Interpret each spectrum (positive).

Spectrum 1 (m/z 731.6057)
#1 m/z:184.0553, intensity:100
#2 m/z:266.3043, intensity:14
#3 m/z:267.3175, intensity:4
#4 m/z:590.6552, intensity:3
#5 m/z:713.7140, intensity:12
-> Best ion formula, uncertain: C41H84N2O6P+. A better scan would help confirm this. Much of the strong signal is not assigned to this ion. Retention time: 3286 s.

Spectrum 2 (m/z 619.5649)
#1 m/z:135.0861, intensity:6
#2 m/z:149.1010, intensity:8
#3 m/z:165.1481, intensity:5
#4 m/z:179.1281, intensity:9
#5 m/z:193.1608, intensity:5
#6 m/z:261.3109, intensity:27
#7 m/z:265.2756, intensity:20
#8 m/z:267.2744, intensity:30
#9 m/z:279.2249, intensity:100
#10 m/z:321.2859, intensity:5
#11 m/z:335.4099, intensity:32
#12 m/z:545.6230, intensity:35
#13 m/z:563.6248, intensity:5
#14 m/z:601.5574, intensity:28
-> Best ion formula, uncertain: C40H75O4+. Much of the strong signal is not assigned to this ion. Retention time: 3259 s.

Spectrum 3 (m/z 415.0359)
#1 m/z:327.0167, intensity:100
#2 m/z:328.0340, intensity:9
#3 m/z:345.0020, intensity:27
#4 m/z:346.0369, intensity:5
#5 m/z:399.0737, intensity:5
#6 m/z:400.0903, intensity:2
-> Reads as inorganic or metal-containing ion. A better scan would help confirm this. Retention time: 3333 s.

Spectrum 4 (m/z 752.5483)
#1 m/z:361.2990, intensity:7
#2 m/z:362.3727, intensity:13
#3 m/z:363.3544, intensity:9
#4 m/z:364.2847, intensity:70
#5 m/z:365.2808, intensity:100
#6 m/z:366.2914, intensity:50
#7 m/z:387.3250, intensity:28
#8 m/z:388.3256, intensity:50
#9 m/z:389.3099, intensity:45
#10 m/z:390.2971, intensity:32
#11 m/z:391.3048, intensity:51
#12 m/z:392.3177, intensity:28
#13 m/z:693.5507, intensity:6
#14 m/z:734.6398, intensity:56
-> A weak lead: PE 38:4, C43H78NO8P, [M+H-H2O]+. The selected precursor is its M+2 isotope peak. Retention time: 3336 s.

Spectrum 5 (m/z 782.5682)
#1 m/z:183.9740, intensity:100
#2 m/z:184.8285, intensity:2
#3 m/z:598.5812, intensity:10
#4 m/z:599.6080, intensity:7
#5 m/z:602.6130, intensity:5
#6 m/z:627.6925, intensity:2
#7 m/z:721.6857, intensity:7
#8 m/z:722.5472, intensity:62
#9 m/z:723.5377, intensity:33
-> Best ion formula, uncertain: C44H81NO8P+. Much of the strong signal is not assigned to this ion. Retention time: 3263 s.

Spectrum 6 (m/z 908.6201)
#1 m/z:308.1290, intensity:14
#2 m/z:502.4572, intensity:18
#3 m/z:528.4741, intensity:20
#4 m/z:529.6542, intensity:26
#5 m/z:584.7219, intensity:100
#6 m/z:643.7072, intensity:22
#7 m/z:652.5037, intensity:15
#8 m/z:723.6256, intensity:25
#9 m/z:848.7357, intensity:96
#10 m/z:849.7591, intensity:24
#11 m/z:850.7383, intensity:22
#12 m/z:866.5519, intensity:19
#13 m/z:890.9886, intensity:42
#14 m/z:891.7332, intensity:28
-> Best ion formula, uncertain: C47H91NO13P+. Much of the strong signal is not assigned to this ion. Retention time: 3273 s.

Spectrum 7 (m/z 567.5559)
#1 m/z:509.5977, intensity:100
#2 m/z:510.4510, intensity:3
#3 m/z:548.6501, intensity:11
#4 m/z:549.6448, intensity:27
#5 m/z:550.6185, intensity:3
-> Reads as inorganic or metal-containing ion. Retention time: 3254 s.

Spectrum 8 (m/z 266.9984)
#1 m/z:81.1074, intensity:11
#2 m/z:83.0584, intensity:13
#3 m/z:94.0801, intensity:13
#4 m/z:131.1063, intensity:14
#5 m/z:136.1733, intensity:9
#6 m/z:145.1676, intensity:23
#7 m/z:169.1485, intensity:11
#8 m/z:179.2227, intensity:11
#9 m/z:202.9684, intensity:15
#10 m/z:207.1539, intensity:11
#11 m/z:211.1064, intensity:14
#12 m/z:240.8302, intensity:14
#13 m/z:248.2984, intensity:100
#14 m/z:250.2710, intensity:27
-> Reads as inorganic or metal-containing ion. A better scan would help confirm this. Retention time: 3339 s.

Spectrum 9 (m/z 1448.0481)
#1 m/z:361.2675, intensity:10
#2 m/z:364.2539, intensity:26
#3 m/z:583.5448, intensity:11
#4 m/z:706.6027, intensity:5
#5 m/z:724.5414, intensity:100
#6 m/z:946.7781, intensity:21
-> The ion is C82H149N2O14P2+. Another ion of the same compound would help confirm this. Much of the strong signal is not assigned to this ion. Retention time: 3322 s.

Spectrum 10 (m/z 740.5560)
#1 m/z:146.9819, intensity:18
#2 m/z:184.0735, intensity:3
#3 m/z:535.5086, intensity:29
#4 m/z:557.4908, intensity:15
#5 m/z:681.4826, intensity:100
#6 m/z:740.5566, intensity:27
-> A weak lead: PC O-32:1, C40H80NO7P, [M+Na]+. Retention time: 3302 s.
Assigned peaks: m/z 740.5566 C40H80NNaO7P+ precursor; m/z 681.4826 C37H71NaO7P+ (C3H9N lost); m/z 535.5086 C35H67O3+; m/z 146.9819 C2H5NaO4P+

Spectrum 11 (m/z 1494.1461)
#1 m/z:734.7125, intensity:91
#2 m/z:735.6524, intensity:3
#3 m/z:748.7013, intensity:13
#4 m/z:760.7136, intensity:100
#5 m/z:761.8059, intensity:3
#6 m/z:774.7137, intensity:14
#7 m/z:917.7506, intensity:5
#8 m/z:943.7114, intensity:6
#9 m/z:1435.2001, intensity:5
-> Best ion formula, uncertain: C80H164N2NaO16P2+. Another ion of the same compound would help confirm this. Much of the strong signal is not assigned to this ion. Retention time: 3308 s.

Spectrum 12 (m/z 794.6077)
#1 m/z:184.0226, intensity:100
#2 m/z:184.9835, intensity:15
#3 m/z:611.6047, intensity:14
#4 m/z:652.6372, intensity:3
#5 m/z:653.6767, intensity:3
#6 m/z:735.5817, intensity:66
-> Best ion formula, uncertain: C46H85NO7P+. A better scan would help confirm this. Retention time: 3271 s.

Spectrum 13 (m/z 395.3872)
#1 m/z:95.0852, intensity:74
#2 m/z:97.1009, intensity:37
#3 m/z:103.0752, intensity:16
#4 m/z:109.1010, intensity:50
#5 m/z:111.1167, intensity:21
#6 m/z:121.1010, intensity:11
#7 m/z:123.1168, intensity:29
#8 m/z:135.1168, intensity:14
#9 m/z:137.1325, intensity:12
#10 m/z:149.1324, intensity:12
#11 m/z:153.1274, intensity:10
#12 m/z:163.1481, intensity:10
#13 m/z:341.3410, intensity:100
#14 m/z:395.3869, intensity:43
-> Best ion formula, uncertain: C26H51O2+. Retention time: 3264 s.
Assigned peaks: m/z 395.3869 C26H51O2+ precursor; m/z 341.3410 C22H45O2+ (C4H6 lost); m/z 163.1481 C12H19+; m/z 153.1274 C10H17O+; m/z 149.1324 C11H17+; m/z 137.1325 C10H17+; m/z 135.1168 C10H15+; m/z 123.1168 C9H15+; m/z 121.1010 C9H13+; m/z 111.1167 C8H15+; m/z 109.1010 C8H13+; m/z 103.0752 C5H11O2+; m/z 97.1009 C7H13+; m/z 95.0852 C7H11+

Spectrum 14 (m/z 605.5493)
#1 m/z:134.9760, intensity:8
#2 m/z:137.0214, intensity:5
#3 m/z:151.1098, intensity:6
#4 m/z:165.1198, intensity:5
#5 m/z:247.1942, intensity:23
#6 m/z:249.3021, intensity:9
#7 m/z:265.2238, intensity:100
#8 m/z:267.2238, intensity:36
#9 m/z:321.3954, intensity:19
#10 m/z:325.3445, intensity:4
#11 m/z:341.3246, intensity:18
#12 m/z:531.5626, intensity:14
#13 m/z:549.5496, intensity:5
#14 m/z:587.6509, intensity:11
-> The ion is C39H73O4+. A better scan would help confirm this. Much of the strong signal is not assigned to this ion. Retention time: 3276 s.

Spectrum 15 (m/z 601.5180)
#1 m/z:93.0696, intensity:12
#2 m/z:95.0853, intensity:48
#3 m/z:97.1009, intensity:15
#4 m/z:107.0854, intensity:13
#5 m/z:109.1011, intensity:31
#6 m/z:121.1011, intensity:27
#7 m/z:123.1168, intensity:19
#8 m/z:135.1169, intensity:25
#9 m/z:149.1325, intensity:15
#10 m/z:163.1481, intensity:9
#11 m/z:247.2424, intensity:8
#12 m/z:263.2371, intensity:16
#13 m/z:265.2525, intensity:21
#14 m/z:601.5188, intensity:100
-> C39H69O4+; most likely C39H70O5 as [M+H-H2O]+. No structure assigned. Retention time: 3259 s.
Assigned peaks: m/z 601.5188 C39H69O4+ precursor; m/z 265.2525 C18H33O+; m/z 263.2371 C18H31O+; m/z 247.2424 C18H31+; m/z 163.1481 C12H19+; m/z 149.1325 C11H17+; m/z 135.1169 C10H15+; m/z 123.1168 C9H15+; m/z 121.1011 C9H13+; m/z 109.1011 C8H13+; m/z 107.0854 C8H11+; m/z 97.1009 C7H13+; m/z 95.0853 C7H11+; m/z 93.0696 C7H9+

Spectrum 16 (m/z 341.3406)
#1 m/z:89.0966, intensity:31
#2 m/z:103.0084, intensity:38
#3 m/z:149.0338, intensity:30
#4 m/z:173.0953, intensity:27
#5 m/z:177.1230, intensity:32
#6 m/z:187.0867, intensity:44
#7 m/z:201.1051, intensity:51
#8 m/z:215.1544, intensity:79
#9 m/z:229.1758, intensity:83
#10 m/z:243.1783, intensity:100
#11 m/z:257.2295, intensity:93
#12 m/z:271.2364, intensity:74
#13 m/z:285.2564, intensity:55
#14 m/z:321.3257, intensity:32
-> Best ion formula, uncertain: C22H45O2+. Much of the strong signal is not assigned to this ion. Retention time: 3265 s.

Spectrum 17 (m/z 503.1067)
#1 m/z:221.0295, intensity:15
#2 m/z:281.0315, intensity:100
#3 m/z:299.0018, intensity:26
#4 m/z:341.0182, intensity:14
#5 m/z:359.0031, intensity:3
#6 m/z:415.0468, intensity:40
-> Reads as siloxane background ion. A better scan would help confirm this. Retention time: 3341 s.

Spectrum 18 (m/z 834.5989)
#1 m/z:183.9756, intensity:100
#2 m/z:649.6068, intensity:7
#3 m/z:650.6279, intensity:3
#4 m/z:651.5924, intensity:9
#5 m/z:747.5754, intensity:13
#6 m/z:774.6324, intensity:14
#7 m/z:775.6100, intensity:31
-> Best ion formula, uncertain: C48H85NO8P+. A better scan would help confirm this. Retention time: 3299 s.

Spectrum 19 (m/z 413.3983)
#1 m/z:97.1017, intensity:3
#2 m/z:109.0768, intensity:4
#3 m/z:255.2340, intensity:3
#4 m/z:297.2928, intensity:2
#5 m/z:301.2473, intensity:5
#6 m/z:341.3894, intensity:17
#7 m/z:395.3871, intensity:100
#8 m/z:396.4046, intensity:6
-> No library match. Ranked ion formulas (unconfirmed): C26H53O3+ (score 0.92, explains 36%). If right, neutral C26H52O3, [M+H]+. Losses from the precursor: H2O to 395.3871. Retention time: 3270 s.

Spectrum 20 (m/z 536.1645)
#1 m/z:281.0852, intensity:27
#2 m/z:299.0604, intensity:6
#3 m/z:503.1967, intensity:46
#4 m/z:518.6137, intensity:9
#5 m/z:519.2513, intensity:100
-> Reads as siloxane background ion. A better scan would help confirm this. Retention time: 3327 s.

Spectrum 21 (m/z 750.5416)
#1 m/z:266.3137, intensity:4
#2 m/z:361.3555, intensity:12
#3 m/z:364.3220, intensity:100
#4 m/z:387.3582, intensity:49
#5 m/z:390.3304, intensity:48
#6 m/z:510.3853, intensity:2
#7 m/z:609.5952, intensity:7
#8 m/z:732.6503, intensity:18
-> Best ion formula, uncertain: C43H77NO7P+. A better scan would help confirm this. Retention time: 3335 s.

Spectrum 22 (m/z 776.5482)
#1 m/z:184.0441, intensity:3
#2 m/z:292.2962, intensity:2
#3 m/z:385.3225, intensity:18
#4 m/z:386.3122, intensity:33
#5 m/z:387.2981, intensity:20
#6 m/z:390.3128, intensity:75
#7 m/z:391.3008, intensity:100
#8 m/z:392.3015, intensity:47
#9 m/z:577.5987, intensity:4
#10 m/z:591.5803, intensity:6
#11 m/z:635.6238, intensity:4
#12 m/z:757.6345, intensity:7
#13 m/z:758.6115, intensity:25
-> Best ion formula, uncertain: C45H77NO7P+. The selected precursor is its M+2 isotope peak. Retention time: 3301 s.

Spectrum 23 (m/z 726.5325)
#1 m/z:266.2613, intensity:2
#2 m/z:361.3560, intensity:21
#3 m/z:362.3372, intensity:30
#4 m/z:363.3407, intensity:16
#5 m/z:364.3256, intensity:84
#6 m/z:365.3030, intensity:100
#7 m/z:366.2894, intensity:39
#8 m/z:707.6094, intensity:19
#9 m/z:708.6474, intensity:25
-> Best ion formula, uncertain: C41H75NO7P+. The selected precursor is its M+2 isotope peak. Retention time: 3318 s.

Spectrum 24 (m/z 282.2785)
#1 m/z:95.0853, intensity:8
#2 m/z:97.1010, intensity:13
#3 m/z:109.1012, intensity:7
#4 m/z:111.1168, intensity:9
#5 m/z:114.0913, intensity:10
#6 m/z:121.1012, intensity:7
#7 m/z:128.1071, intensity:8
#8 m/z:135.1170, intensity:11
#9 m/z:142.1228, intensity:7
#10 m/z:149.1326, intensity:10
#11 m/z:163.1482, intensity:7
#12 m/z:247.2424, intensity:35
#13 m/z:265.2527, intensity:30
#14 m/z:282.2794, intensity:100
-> A weak lead: FA 18:1 amide, C18H35NO, [M+H]+. Retention time: 3240 s.
Assigned peaks: m/z 282.2794 C18H36NO+ precursor; m/z 265.2527 C18H33O+ (NH3 lost); m/z 247.2424 C18H31+ (H2O + NH3 lost); m/z 149.1326 C11H17+ (C7H19NO lost); m/z 142.1228 C8H16NO+ (C10H20 lost); m/z 135.1170 C10H15+ (C8H21NO lost); m/z 128.1071 C7H14NO+ (C11H22 lost); m/z 121.1012 C9H13+ (C9H23NO lost); m/z 114.0913 C6H12NO+ (C12H24 lost); m/z 111.1168 C8H15+ (C10H21NO lost); m/z 109.1012 C8H13+ (C10H23NO lost); m/z 97.1010 C7H13+ (C11H23NO lost); m/z 95.0853 C7H11+ (C11H25NO lost)

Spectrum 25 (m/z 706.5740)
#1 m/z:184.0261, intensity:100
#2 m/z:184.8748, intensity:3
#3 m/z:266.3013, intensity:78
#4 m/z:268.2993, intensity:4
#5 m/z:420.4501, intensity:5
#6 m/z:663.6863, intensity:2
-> Best ion formula, uncertain: C39H81NO7P+. A better scan would help confirm this. Much of the strong signal is not assigned to this ion. Retention time: 3325 s.

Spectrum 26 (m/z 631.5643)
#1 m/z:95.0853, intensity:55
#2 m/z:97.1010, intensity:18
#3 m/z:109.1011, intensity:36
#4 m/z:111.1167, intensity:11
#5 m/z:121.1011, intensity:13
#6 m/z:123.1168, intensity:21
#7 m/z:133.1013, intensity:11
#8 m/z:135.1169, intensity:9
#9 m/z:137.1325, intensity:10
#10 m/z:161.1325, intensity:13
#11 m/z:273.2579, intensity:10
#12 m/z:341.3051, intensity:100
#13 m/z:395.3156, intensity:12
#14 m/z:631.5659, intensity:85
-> C41H75O4+; most likely C41H76O5 as [M+H-H2O]+. No structure assigned. Likely class: Glycerolipids. Retention time: 3262 s.
Assigned peaks: m/z 631.5659 C41H75O4+ precursor; m/z 395.3156 C24H43O4+; m/z 341.3051 C21H41O3+; m/z 273.2579 C20H33+; m/z 161.1325 C12H17+; m/z 137.1325 C10H17+; m/z 135.1169 C10H15+; m/z 133.1013 C10H13+; m/z 123.1168 C9H15+; m/z 121.1011 C9H13+; m/z 111.1167 C8H15+; m/z 109.1011 C8H13+; m/z 97.1010 C7H13+; m/z 95.0853 C7H11+

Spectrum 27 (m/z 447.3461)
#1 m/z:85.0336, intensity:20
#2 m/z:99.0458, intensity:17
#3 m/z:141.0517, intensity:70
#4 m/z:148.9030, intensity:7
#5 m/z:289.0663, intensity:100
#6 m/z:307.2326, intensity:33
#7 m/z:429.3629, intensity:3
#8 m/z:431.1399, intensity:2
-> Best ion formula, uncertain: C28H47O4+. A better scan would help confirm this. Much of the strong signal is not assigned to this ion. Retention time: 3281 s.

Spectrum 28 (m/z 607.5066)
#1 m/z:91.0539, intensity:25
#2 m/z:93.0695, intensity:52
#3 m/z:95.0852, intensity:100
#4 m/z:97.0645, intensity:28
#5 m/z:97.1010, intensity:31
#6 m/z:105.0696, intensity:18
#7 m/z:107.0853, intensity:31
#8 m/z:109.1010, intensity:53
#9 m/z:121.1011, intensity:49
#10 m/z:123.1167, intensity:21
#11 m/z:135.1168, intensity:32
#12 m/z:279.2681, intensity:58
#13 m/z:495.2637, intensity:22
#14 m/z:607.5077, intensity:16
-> Best ion formula, uncertain: C41H67O3+. Retention time: 3281 s.
Assigned peaks: m/z 607.5077 C41H67O3+ precursor; m/z 279.2681 C19H35O+; m/z 135.1168 C10H15+; m/z 123.1167 C9H15+; m/z 121.1011 C9H13+; m/z 109.1010 C8H13+; m/z 107.0853 C8H11+; m/z 105.0696 C8H9+; m/z 97.1010 C7H13+; m/z 97.0645 C6H9O+; m/z 95.0852 C7H11+; m/z 93.0695 C7H9+; m/z 91.0539 C7H7+

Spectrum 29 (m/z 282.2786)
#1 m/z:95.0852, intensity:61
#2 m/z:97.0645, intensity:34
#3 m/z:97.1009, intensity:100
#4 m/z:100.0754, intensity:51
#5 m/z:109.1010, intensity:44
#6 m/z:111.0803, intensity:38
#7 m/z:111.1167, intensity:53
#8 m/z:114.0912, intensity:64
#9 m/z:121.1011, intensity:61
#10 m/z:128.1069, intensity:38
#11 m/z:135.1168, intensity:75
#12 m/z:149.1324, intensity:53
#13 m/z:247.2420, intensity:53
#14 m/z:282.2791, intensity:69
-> A weak lead: FA 18:1 amide, C18H35NO, [M+H]+. Retention time: 3308 s.
Assigned peaks: m/z 282.2791 C18H36NO+ precursor; m/z 247.2420 C18H31+ (H2O + NH3 lost); m/z 149.1324 C11H17+ (C7H19NO lost); m/z 135.1168 C10H15+ (C8H21NO lost); m/z 128.1069 C7H14NO+ (C11H22 lost); m/z 121.1011 C9H13+ (C9H23NO lost); m/z 114.0912 C6H12NO+ (C12H24 lost); m/z 111.1167 C8H15+ (C10H21NO lost); m/z 111.0803 C7H11O+ (C11H25N lost); m/z 109.1010 C8H13+ (C10H23NO lost); m/z 100.0754 C5H10NO+ (C13H26 lost); m/z 97.1009 C7H13+ (C11H23NO lost); m/z 97.0645 C6H9O+ (C12H27N lost); m/z 95.0852 C7H11+ (C11H25NO lost)

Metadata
Organism or sample type: Homo sapiens
Mass spectrometer: LTQ Orbitrap Velos
Material: Calu-3 2B4 cells
Time: 3 hours
Method: lipidomics, positive mode
Treatment: icMERS-CoV infection
Study: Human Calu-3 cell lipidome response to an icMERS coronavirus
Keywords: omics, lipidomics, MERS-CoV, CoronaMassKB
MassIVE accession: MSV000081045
